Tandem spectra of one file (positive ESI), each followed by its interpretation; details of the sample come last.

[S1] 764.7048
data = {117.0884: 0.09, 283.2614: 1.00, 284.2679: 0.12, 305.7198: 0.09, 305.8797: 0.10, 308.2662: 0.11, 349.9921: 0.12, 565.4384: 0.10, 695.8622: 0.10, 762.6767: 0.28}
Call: Best ion formula, uncertain: C48H94NO5+. A better scan would help confirm this. Retention time: 9.6 min.
Fragment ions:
- 283.2614: C18H35O2+

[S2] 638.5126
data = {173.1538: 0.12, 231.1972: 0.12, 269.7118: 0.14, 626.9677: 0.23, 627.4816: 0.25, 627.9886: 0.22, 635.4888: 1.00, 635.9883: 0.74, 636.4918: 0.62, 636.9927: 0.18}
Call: Best ion formula, uncertain: C34H72NO9+. A better scan would help confirm this. Retention time: 9.1 min.

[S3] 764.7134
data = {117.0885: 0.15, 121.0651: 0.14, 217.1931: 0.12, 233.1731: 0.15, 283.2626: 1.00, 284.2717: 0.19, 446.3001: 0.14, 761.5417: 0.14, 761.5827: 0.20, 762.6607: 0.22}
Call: Best ion formula, uncertain: C48H94NO5+. Retention time: 9.6 min.

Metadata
Source: Homo sapiens
Instrument: maXis
Preparation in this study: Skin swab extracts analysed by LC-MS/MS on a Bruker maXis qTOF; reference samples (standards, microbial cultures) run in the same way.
Material: skin swab
Data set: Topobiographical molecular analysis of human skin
